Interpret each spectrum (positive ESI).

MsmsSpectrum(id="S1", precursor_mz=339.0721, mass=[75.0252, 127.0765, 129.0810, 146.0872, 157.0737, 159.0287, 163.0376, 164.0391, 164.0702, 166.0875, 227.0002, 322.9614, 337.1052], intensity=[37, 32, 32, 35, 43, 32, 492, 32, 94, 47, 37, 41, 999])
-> Precursor loses C6H8O6 to 163.0376. Tentative composition C15H15O9+. Some main peaks are unassigned, so the spectrum may be mixed. Retention time: 116 s.

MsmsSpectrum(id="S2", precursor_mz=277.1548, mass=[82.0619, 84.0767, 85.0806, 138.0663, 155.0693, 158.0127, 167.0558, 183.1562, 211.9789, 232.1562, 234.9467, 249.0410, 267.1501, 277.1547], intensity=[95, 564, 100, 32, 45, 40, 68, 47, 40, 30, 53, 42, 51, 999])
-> Tentative composition C15H21N2O3+. Retention time: 125 s.

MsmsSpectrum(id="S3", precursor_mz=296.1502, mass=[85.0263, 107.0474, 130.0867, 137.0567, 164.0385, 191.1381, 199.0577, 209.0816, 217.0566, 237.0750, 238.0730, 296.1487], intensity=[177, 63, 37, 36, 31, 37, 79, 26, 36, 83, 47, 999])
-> Precursor loses C3H9N to 237.0750. Ion C15H22NO5+, likely [M+H]+ of C15H21NO5; structure open. This scan alone may not settle the call. (p = 0.82). Retention time: 105 s.
Chance of each structure for C15H21NO5 [M+H]+: 4-hydroxyphenylacetoylcarnitine, C[N+](C)(C)CC(CC(=O)[O-])OC(=O)Cc1ccc(O)cc1, p=0.28; C[N+](C)(C)CC(CC(=O)[O-])OC(=O)Cc1ccccc1O (in silico), p=0.03; none of these, p=0.69

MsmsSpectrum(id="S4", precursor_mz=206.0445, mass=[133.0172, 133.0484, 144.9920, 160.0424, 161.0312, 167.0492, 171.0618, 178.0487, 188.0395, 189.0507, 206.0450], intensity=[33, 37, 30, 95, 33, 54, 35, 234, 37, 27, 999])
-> Precursor loses CO to 178.0487. Ion C10H8NO4+, likely [M+H]+ of C10H7NO4; structure open. Retention time: 103 s.

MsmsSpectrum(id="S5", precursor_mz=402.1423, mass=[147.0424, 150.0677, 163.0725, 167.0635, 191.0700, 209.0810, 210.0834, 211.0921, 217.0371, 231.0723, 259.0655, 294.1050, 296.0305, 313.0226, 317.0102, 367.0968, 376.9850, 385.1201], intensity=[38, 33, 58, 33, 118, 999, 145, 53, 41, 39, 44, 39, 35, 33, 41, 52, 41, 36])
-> Ion C17H24NO10+, likely [M+NH4]+ of C17H20O10; structure open. This scan alone may not settle the call. (p = 0.89). Retention time: 106 s.

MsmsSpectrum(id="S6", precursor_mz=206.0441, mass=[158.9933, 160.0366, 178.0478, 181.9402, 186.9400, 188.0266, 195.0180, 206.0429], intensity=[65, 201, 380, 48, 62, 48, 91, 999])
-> Precursor loses CO to 178.0478, CH2O2 to 160.0366. Main product ions: 178.0478 C9H8NO3+, 160.0366 C9H6NO2+. Ion C10H8NO4+, likely [M+H]+ of C10H7NO4; structure open. (p = 0.77). Retention time: 107 s.
Chance of each structure for C10H7NO4 [M+H]+: xanthurenic acid, O=C(O)c1cc(O)c2cccc(O)c2n1, p=0.25; 6-hydroxykynurenic acid, O=C(O)c1cc(=O)c2cc(O)ccc2[nH]1, p=0.05; none of these, p=0.70

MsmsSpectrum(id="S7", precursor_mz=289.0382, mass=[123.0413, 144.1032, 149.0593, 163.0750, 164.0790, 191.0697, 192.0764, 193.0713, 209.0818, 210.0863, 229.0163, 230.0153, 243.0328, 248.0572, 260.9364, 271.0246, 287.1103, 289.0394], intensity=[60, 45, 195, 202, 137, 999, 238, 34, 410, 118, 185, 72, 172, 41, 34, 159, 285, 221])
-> Precursor loses H2O to 271.0246, CH2O2 to 243.0328, C2H4O2 to 229.0163, SO3 to 209.0818. Tentative composition C11H13O7S+. (p = 0.89). Retention time: 114 s.

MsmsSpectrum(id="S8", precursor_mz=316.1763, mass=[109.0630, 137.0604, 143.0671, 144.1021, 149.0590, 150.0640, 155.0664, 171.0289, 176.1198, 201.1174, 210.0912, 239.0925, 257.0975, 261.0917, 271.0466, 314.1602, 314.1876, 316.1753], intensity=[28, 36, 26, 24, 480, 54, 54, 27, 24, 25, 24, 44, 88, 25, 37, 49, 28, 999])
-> [M+NH4]+ of C15H22O6; best candidate, uncertain: 2-[2-[2-(2-hydroxyethoxy)ethoxy]ethoxy]ethyl benzoate, O=C(OCCOCCOCCOCCO)c1ccccc1. This scan alone may not settle the call. (p = 0.69). Retention time: 126 s.
Chance of each structure for C15H22O6 [M+NH4]+: 2-[2-[2-(2-hydroxyethoxy)ethoxy]ethoxy]ethyl benzoate, O=C(OCCOCCOCCOCCO)c1ccccc1, p=0.69; none of these, p=0.31

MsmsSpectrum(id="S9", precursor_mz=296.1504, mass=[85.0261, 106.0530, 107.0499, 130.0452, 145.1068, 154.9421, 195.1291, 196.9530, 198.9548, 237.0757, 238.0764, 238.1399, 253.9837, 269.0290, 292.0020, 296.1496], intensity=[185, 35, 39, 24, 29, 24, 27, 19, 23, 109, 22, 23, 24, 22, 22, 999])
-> Precursor loses C3H9N to 237.0757. Ion C15H22NO5+, likely [M+H]+ of C15H21NO5; structure open. This scan alone may not settle the call. (p = 0.83). Retention time: 104 s.
Chance of each structure for C15H21NO5 [M+H]+: 4-hydroxyphenylacetoylcarnitine, C[N+](C)(C)CC(CC(=O)[O-])OC(=O)Cc1ccc(O)cc1, p=0.28; C[N+](C)(C)CC(CC(=O)[O-])OC(=O)Cc1ccccc1O (in silico), p=0.03; none of these, p=0.69

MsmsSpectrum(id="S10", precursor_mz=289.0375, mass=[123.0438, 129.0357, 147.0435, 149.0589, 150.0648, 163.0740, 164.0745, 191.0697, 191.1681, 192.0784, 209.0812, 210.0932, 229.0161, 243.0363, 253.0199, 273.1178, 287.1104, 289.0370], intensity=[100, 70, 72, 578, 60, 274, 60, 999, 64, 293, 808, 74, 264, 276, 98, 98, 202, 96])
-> Precursor loses C2H4O2 to 229.0161, SO3 to 209.0812. Main product ions: 209.0812 C11H13O4+, 191.0697 C11H11O3+, 163.0740 C10H11O2+, 149.0589 C9H9O2+. Tentative composition C11H13O7S+. (p = 0.89). Retention time: 115 s.

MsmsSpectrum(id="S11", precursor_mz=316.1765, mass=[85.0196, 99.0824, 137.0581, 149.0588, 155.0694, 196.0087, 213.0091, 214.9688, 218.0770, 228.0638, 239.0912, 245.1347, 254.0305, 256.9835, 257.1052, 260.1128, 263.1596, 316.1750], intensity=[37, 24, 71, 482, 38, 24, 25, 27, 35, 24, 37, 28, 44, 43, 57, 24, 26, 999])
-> [M+NH4]+ of C15H22O6; best candidate, uncertain: 2-[2-[2-(2-hydroxyethoxy)ethoxy]ethoxy]ethyl benzoate, O=C(OCCOCCOCCOCCO)c1ccccc1. This scan alone may not settle the call. (p = 0.65). Retention time: 125 s.
Chance of each structure for C15H22O6 [M+NH4]+: 2-[2-[2-(2-hydroxyethoxy)ethoxy]ethoxy]ethyl benzoate, O=C(OCCOCCOCCOCCO)c1ccccc1, p=0.65; none of these, p=0.35

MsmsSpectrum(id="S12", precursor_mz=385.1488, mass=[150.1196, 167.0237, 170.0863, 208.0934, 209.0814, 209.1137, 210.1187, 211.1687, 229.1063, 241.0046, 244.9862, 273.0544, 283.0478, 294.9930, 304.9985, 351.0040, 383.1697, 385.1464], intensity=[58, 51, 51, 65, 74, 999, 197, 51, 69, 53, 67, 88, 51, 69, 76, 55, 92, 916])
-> Precursor loses C6H8O6 to 209.1137. Tentative composition C16H26NaO9+. Another ion of the same compound would help confirm this. (p = 0.72). Retention time: 128 s.

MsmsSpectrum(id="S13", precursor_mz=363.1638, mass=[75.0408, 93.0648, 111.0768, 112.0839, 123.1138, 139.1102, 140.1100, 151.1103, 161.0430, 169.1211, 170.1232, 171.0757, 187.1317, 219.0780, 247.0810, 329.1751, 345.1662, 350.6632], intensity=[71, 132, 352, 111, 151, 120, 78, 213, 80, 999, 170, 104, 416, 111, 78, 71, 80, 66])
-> Precursor loses C6H8O6 to 187.1317. Tentative composition C16H27O9+. (p = 0.73). Retention time: 127 s.

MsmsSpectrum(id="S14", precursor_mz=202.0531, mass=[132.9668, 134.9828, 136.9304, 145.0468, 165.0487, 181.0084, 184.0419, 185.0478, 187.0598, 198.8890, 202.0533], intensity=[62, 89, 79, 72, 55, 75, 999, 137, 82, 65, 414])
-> Precursor loses H2O to 184.0419. Ion C8H12NO3S+, likely [M+H]+ of C8H11NO3S; structure open. (p = 0.73). Retention time: 112 s.

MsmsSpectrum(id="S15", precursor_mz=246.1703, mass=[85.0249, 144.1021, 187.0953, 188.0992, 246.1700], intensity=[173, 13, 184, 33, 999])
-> Precursor loses C3H9N to 187.0953. Ion formula C12H24NO4+; adduct and structure open. This scan alone may not settle the call. Retention time: 128 s.

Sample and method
Sample origin: Homo sapiens
Instrument: maXis
Run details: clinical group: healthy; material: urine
Dataset: DrugMetabolism
